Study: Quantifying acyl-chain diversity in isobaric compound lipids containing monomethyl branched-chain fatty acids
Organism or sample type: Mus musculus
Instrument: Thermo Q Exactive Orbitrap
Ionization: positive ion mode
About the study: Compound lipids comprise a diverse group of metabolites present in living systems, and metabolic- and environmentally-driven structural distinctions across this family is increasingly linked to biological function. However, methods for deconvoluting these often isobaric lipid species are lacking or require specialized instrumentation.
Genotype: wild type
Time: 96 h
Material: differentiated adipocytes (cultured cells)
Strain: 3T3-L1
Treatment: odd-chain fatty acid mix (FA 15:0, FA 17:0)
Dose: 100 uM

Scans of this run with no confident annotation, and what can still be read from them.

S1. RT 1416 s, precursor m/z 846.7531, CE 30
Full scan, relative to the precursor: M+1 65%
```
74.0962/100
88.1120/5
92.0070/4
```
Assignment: Tentative composition C53H100NO6+.

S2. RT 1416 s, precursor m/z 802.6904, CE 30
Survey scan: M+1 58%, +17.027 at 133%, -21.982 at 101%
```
95.0851/100 [C7H11+]
81.0696/85 [C6H9+]
135.1165/63 [C10H15+]
121.1010/60 [C9H13+]
93.0695/55 [C7H9+]
71.0854/48 [C5H11+]
109.1010/48 [C8H13+]
67.0542/42 [C5H7+]
69.0697/41 [C5H9+]
79.0540/38 [C6H7+]
507.4362/38
123.1159/32 [C9H15+]
547.4662/32
107.0850/31 [C8H11+]
```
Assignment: Ion C50H92NO6+, likely [M+NH4]+ of C50H88O6; structure open. Likely class: Glycerolipids.

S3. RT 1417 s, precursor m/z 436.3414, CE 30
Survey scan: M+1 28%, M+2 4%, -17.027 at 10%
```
149.0228/100 [C8H5O3+]
71.0853/16 [C5H11+]
167.0335/13 [C8H7O4+]
57.0699/11 [C4H9+]
92.0112/4
```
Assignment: Ion C26H46NO4+, likely [M+NH4]+ of C26H42O4; structure open. Likely class: Benzene and substituted derivatives.
Structure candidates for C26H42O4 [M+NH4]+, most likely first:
  Dinonyl phthalate, CCCCCCCCCOC(=O)c1ccccc1C(=O)OCCCCCCCCC 0.11
  Octyl decyl phthalate, CCCCCCCCCCOC(=O)c1ccccc1C(=O)OCCCCCCCC 0.05
  1-O-heptyl 2-O-undecyl benzene-1,2-dicarboxylate, CCCCCCCCCCCOC(=O)c1ccccc1C(=O)OCCCCCCC 0.04
  bis(2-ethylheptyl) benzene-1,2-dicarboxylate, CCCCCC(CC)COC(=O)c1ccccc1C(=O)OCC(CC)CCCCC 0.03
  none of these 0.77

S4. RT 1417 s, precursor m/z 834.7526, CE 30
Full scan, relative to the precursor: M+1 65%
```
88.1118/100
92.0114/6
71.0852/5 [C5H11+]
60.0807/4
```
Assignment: Tentative composition C52H100NO6+.

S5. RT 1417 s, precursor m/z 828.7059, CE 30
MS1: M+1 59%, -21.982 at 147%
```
95.0852/100 [C7H11+]
81.0696/92 [C6H9+]
83.0854/82 [C6H11+]
121.1009/77 [C9H13+]
69.0698/68 [C5H9+]
67.0542/62 [C5H7+]
109.1010/61 [C8H13+]
135.1170/47 [C10H15+]
519.4380/46 [C33H59O4+]
159.1155/46 [C12H15+]
133.1011/45 [C10H13+]
79.0543/43 [C6H7+]
535.4680/42
311.2563/41 [C19H35O3+]
```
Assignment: Tentative composition C52H94NO6+.

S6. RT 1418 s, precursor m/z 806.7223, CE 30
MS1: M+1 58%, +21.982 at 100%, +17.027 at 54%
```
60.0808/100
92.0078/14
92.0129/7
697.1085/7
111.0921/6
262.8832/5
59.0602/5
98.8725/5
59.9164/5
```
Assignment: Tentative composition C50H96NO6+. This scan alone may not settle the call.

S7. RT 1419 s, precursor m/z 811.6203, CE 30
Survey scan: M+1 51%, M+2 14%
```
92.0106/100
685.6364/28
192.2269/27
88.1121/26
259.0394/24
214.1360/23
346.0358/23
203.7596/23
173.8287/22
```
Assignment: Composition C49H88KO6+; not identified further. Another ion of the same compound would help confirm this.

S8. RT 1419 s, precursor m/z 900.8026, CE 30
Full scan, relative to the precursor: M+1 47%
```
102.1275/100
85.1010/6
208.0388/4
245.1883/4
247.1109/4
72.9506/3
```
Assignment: Low-mass fragments fit 102.1275 C6H16N+, 85.1010 C6H13+. No formula scored well. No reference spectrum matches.

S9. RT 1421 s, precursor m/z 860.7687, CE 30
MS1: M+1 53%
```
88.1120/100
92.0091/12
74.0963/7
71.0854/5 [C5H11+]
```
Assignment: Tentative composition C54H102NO6+.

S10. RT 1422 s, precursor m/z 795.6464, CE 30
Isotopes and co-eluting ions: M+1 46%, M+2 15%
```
795.6451/100 [precursor]
74.0964/61
81.0698/29 [C6H9+]
541.4214/27 [C33H58NaO4+]
95.0850/24 [C7H11+]
83.0854/23 [C6H11+]
121.1009/17 [C9H13+]
92.0099/15
67.0542/15 [C5H7+]
57.0698/14 [C4H9+]
519.4334/14
71.0852/11 [C5H11+]
547.4768/11
135.1171/10 [C10H15+]
```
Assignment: Composition C49H88NaO6+; not identified further.

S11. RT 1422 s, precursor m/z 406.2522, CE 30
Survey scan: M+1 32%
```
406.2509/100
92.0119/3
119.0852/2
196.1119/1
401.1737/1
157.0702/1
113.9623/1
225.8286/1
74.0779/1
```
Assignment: Composition C30H32N+; not identified further. This scan alone may not settle the call.

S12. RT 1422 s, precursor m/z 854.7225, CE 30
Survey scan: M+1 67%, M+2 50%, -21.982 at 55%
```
533.4540/100 [C34H61O4+]
95.0851/100 [C7H11+]
81.0695/97 [C6H9+]
121.1010/79 [C9H13+]
67.0542/73 [C5H7+]
92.0083/73
203.1788/61 [C15H23+]
83.0854/56 [C6H11+]
69.0698/55 [C5H9+]
119.0854/51 [C9H11+]
109.1009/47 [C8H13+]
93.0695/44 [C7H9+]
135.1167/43 [C10H15+]
107.0855/42 [C8H11+]
```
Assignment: Tentative composition C54H96NO6+.

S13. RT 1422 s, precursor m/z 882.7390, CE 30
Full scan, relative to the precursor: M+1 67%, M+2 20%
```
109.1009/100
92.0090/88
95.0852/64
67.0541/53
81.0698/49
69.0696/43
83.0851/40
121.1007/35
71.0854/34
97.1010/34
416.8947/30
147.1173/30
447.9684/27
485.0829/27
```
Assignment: Low-mass fragments fit 121.1007 C9H13+, 109.1009 C8H13+, 97.1010 C7H13+, 95.0852 C7H11+, 83.0851 C6H11+, 81.0698 C6H9+, 71.0854 C5H11+, 69.0696 C5H9+, 67.0541 C5H7+. No formula scored well. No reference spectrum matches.

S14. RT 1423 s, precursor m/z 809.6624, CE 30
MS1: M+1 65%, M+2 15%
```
809.6600/100 [precursor]
555.4340/45
88.1120/42
533.4551/29 [C34H61O4+]
569.4542/20
121.1010/17 [C9H13+]
83.0851/16 [C6H11+]
95.0855/16 [C7H11+]
81.0696/15 [C6H9+]
69.0697/14 [C5H9+]
74.0963/14
547.4697/13
97.1010/12 [C7H13+]
123.1165/11 [C9H15+]
```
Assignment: Composition C50H90NaO6+; not identified further.

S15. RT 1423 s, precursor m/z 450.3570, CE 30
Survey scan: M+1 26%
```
60.0808/100 [C3H10N+]
149.0228/7 [C8H5O3+]
```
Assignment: Composition C27H48NO4+; not identified further. This scan alone may not settle the call.

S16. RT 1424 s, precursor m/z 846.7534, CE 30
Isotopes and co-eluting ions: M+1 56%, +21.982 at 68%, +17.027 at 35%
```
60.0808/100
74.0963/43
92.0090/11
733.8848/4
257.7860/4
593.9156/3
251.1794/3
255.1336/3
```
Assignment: Tentative composition C53H100NO6+.

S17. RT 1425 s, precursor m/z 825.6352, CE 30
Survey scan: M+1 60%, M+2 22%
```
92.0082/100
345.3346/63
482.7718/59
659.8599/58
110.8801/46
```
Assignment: Composition C50H90KO6+; not identified further. Another ion of the same compound would help confirm this. Some main peaks are unassigned, so the spectrum may be mixed.

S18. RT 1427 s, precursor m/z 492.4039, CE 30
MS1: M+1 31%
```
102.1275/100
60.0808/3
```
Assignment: Tentative composition C30H54NO4+.

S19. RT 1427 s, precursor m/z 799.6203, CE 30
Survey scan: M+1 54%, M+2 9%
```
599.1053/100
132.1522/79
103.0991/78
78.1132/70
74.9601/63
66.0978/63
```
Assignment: Composition C48H88KO6+; not identified further. Another ion of the same compound would help confirm this. Some main peaks are unassigned, so the spectrum may be mixed.

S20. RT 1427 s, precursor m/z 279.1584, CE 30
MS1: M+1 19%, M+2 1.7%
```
149.0229/100 [C8H5O3+]
71.0853/6 [C5H11+]
57.0700/6 [C4H9+]
167.0334/4 [C8H7O4+]
```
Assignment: [M+H]+ of C16H22O4; best candidate, uncertain: MEHP, CCCCC(CC)COC(=O)c1ccccc1C(=O)O.
Structure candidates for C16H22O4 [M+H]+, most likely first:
  MEHP, CCCCC(CC)COC(=O)c1ccccc1C(=O)O 0.67
  Octyl hydrogen phthalate, CCCCCCCCOC(=O)c1ccccc1C(=O)O 0.04
  none of these 0.29

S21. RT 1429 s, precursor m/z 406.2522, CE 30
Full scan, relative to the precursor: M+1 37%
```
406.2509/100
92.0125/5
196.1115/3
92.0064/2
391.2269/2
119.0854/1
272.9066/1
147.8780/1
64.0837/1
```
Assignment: Composition C30H32N+; not identified further. This scan alone may not settle the call.

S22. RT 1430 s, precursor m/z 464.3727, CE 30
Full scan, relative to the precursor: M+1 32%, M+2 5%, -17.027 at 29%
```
74.0963/100 [C4H12N+]
```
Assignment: Tentative composition C28H50NO4+.

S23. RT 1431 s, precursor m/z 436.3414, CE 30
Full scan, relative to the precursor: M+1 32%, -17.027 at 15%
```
149.0228/100 [C8H5O3+]
71.0852/15 [C5H11+]
167.0333/14 [C8H7O4+]
57.0701/10 [C4H9+]
92.0091/9
```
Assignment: Ion C26H46NO4+, likely [M+NH4]+ of C26H42O4; structure open. Likely class: Benzene and substituted derivatives.
Structure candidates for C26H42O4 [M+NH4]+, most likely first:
  Dinonyl phthalate, CCCCCCCCCOC(=O)c1ccccc1C(=O)OCCCCCCCCC 0.11
  Octyl decyl phthalate, CCCCCCCCCCOC(=O)c1ccccc1C(=O)OCCCCCCCC 0.05
  1-O-heptyl 2-O-undecyl benzene-1,2-dicarboxylate, CCCCCCCCCCCOC(=O)c1ccccc1C(=O)OCCCCCCC 0.04
  bis(2-ethylheptyl) benzene-1,2-dicarboxylate, CCCCCC(CC)COC(=O)c1ccccc1C(=O)OCC(CC)CCCCC 0.03
  none of these 0.77

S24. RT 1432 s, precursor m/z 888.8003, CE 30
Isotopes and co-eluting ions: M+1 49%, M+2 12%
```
102.1274/100
85.1009/6 [C6H13+]
```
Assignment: Tentative composition C56H106NO6+.

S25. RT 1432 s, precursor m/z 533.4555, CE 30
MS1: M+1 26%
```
95.0855/100 [C7H11+]
533.4567/99 [precursor]
121.1009/92 [C9H13+]
81.0696/87 [C6H9+]
83.0854/85 [C6H11+]
67.0541/74 [C5H7+]
69.0697/71 [C5H9+]
135.1166/68 [C10H15+]
97.1010/61 [C7H13+]
109.1009/56 [C8H13+]
93.0697/43 [C7H9+]
55.0543/37 [C4H7+]
92.0112/36
57.0700/30 [C4H9+]
```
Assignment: Tentative composition C34H61O4+.

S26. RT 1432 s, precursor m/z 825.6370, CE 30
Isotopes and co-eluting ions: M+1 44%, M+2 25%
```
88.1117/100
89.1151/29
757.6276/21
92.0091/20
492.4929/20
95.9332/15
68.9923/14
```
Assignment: Composition C50H90KO6+; not identified further. Another ion of the same compound would help confirm this. Some main peaks are unassigned, so the spectrum may be mixed.

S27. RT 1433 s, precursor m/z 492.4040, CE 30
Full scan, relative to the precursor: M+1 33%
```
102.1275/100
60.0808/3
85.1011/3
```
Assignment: Tentative composition C30H54NO4+.

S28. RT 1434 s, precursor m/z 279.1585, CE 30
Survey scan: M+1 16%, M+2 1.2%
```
149.0229/100 [C8H5O3+]
71.0853/6 [C5H11+]
57.0699/6 [C4H9+]
167.0333/4
```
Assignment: [M+H]+ of C16H22O4; best candidate, uncertain: MEHP, CCCCC(CC)COC(=O)c1ccccc1C(=O)O.
Structure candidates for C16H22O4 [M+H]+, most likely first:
  MEHP, CCCCC(CC)COC(=O)c1ccccc1C(=O)O 0.66
  Octyl hydrogen phthalate, CCCCCCCCOC(=O)c1ccccc1C(=O)O 0.04
  none of these 0.30

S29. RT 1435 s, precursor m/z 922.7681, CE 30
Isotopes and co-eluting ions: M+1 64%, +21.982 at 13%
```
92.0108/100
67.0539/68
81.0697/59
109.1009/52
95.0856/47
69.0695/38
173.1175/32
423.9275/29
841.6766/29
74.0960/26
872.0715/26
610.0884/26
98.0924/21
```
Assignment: Low-mass fragments fit 109.1009 C8H13+, 95.0856 C7H11+, 81.0697 C6H9+, 74.0960 C4H12N+, 69.0695 C5H9+, 67.0539 C5H7+. No formula scored well. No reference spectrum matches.
